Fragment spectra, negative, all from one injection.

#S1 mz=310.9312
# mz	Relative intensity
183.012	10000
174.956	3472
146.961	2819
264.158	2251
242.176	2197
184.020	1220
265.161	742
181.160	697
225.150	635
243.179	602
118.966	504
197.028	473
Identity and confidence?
Likely inorganic or metal-containing ion. This scan alone may not settle the call. Confidence 0.78. The spectrum may be mixed. Retention 9.2 min. CE 35.

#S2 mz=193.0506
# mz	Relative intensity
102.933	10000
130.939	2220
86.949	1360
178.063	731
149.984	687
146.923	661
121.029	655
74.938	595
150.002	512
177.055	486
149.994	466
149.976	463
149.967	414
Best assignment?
Composition C10H9O4-; not identified further. May be an in-source fragment. The spectrum may be mixed. Retention 9.2 min. CE 35.

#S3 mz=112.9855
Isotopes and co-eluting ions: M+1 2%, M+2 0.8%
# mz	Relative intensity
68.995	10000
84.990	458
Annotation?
[M-H]- of C2HF3O2, probably Trifluoroacetic acid, O=C(O)C(F)(F)F. Confidence 0.81. Retention 9.2 min. CE 35.
Peak assignments: 68.995 CF3- loss of CO2; 84.990 CF3O- loss of CO
Structure candidates for C2HF3O2 [M-H]-, most likely first: Trifluoroacetic acid, O=C(O)C(F)(F)F 0.81; not listed 0.19

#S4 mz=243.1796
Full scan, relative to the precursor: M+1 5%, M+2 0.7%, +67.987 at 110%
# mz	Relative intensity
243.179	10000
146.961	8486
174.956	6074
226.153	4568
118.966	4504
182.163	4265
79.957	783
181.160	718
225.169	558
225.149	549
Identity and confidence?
Composition C13H24NO3-; not identified further. The selected precursor is its M+1 isotope peak. Retention 9.3 min. CE 35.

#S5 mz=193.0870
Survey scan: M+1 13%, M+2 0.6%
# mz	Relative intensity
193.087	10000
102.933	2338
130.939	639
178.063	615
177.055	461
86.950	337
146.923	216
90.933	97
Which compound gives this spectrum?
Tentative composition C11H13O3-. Retention 9.3 min. CE 35.

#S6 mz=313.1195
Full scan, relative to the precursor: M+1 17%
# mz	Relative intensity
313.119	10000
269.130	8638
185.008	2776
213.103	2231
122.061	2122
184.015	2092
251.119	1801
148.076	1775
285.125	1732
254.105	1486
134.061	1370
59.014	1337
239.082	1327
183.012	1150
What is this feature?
Tentative composition C17H17N2O4-. Confidence 0.88. Retention 9.3 min. CE 35.
Peak assignments: 59.014 C2H3O2-; 122.061 C7H8NO-; 134.061 C8H8NO-; 148.076 C9H10NO-; 213.103 C13H13N2O-; 239.082 C14H11N2O2- loss of C3H6O2; 254.105 C15H14N2O2-•; 269.130 C16H17N2O2- loss of CO2; 313.119 C17H17N2O4- precursor

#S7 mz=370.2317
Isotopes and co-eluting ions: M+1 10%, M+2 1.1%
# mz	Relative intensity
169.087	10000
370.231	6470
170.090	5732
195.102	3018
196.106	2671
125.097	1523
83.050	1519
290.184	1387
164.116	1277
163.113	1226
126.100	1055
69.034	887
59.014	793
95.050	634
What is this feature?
[M-H]- of C20H34O6; a weak lead is 6-keto-PGF1a, CCCCCC(O)C=CC1C(O)CC(O)C1CC(=O)CCCCC(=O)O or something close to it. Likely class: Fatty Acyls. The selected precursor is its M+1 isotope peak. Confidence 0.53. Retention 9.3 min. CE 35.

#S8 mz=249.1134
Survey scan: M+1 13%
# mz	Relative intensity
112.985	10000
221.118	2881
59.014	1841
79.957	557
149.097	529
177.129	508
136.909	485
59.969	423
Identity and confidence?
Composition C14H17O4-; not identified further. Much of the strong signal is not assigned to this ion. Retention 9.3 min. CE 35.

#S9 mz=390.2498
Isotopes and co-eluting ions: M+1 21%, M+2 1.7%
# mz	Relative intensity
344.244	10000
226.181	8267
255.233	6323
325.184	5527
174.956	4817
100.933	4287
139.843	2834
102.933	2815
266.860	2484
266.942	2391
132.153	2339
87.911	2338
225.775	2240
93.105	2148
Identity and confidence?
Tentative composition C19H36NO7-. Much of the strong signal is not assigned to this ion. Retention 9.3 min. CE 35.

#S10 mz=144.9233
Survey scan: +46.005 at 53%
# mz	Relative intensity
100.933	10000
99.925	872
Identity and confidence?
Likely inorganic or metal-containing ion. Confidence 0.80. Retention 9.3 min. CE 35.

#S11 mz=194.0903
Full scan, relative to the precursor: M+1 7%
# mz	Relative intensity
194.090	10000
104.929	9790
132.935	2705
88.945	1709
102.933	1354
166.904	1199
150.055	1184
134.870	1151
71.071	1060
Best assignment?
Tentative composition C11H13O3-. The selected precursor is its M+1 isotope peak. Retention 9.3 min. CE 35.

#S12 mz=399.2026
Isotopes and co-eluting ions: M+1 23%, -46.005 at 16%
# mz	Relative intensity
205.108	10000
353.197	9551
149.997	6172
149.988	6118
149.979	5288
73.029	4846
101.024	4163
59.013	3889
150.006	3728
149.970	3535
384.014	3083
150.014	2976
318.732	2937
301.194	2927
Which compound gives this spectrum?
Tentative composition C20H31O8-. Retention 9.3 min. CE 35.

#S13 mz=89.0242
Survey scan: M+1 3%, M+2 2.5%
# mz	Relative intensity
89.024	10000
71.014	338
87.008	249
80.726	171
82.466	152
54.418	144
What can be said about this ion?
C3H5O3-; most likely C3H6O3 as [M-H]-. No structure assigned. Retention 9.3 min. CE 35.

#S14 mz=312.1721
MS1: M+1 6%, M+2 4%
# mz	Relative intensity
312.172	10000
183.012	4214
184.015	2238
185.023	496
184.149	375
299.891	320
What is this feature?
C17H27O3S-; most likely C17H28O3S as [M-H]-. No structure assigned. Likely class: Benzene and substituted derivatives. The selected precursor is its M+1 isotope peak. Confidence 0.93. Retention 9.4 min. CE 35.

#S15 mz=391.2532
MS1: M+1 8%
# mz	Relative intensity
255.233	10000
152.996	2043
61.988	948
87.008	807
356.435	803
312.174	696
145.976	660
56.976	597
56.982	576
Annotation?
Tentative composition C19H36NO7-. The selected precursor is its M+1 isotope peak. Confidence 0.86. Retention 9.4 min. CE 35.

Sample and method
Organism: Homo sapiens
Instrument: Thermo Fusion Tribrid Orbitrap
Preparation in this study: Biopsies (~5 mg) homogenised in 80% methanol, centrifuged, dried, reconstituted in 15% acetonitrile; reversed-phase UPLC CSH C18 on Orbitrap Fusion Tribrid, untargeted LC-MS.
Sample: clinical group: non-IBD control; material: colon biopsy; treatment: none (non-IBD control); factor: Control; chromatography: Reversed phase; ACQUITY UPLC CSH C18 (100 x 1 mm, 1.7 um)
Title: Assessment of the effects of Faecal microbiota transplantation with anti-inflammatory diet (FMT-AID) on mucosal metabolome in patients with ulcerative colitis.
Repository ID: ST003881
